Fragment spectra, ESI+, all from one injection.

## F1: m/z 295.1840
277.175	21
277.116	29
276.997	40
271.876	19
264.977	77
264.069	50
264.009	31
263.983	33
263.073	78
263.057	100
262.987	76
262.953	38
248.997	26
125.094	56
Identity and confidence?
Mass differences fit H2O to 277.175. No confident formula. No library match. RT = 847 s

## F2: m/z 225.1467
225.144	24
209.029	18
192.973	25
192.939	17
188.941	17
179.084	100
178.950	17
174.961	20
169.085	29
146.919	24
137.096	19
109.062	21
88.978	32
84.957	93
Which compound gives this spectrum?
Mass differences fit C4H8 to 169.085. No confident formula. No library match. RT = 800 s

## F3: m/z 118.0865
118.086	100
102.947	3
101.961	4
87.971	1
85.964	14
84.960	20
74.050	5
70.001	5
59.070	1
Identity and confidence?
Reads as inorganic or metal-containing ion. RT = 787 s

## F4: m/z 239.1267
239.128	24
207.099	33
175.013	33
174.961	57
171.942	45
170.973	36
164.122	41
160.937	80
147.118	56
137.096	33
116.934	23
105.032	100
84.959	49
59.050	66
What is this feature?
Mass differences fit CH4O to 207.099. No confident formula. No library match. RT = 815 s

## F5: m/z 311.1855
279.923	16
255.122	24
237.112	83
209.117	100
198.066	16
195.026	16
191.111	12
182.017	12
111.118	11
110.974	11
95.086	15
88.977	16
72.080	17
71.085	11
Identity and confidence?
Best ion formula, uncertain: C17H27O5+. RT = 833 s.
Peaks:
71.085 C5H11+
95.086 C7H11+
111.118 C8H15+
209.117 C12H17O3+
237.112 C13H17O4+ (loss of C4H10O)
255.122 C13H19O5+ (loss of C4H8)

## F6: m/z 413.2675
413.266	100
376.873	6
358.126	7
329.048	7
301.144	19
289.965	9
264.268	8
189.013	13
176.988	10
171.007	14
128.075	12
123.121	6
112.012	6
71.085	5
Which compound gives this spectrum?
Best ion formula, uncertain: C24H38NaO4+. RT = 819 s

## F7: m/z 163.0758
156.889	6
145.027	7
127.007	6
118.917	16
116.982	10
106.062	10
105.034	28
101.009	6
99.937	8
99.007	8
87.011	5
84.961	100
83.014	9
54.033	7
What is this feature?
No confident formula. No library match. RT = 838 s

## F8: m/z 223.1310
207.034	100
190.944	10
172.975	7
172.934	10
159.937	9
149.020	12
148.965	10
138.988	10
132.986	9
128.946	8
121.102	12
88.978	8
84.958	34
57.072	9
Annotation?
No confident formula. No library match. RT = 829 s

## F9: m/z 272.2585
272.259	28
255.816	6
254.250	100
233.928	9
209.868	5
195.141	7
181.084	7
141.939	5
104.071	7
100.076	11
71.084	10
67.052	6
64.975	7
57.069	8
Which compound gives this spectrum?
Ion C16H34NO2+, likely [M+H]+ of C16H33NO2; structure open. RT = 830 s.
Peaks:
57.069 C4H9+
100.076 C5H10NO+
104.071 C4H10NO2+
254.250 C16H32NO+ (loss of H2O)
272.259 C16H34NO2+ (precursor)

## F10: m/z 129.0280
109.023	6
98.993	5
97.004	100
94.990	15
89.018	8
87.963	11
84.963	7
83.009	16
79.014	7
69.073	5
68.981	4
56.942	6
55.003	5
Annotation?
Reads as inorganic or metal-containing ion. This scan alone may not settle the call. RT = 834 s

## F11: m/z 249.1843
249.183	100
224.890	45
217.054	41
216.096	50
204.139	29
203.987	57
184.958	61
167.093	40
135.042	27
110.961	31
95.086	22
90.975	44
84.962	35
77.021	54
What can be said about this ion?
No confident formula. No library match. RT = 839 s

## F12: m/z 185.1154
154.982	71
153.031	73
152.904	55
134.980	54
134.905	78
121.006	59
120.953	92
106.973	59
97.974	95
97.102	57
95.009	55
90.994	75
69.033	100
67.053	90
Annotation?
No confident formula. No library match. RT = 807 s

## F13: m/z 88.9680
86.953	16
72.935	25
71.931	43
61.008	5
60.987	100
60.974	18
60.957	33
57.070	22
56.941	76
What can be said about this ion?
Reads as inorganic or metal-containing ion. RT = 800 s

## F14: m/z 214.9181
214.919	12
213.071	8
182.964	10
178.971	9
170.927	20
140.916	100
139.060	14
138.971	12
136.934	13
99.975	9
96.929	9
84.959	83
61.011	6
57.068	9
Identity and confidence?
Reads as inorganic or metal-containing ion. RT = 786 s

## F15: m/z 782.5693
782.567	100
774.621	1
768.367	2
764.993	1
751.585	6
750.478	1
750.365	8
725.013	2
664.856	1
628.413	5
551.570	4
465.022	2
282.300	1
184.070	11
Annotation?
Best ion formula, uncertain: C44H81NO8P+. RT = 823 s

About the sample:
Mass spectrometer: 6545 Q-TOF LC/MS
Study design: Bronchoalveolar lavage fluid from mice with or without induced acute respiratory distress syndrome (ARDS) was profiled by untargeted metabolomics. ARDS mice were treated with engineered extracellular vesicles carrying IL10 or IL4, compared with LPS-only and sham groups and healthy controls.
Run type: blank
Study: Metadata upload MSV000089900 -GNPS - Untargeted metabolomics of mice BALF (treatment of ARDS with engineered EVs) (POSITIVE mode)
Tags: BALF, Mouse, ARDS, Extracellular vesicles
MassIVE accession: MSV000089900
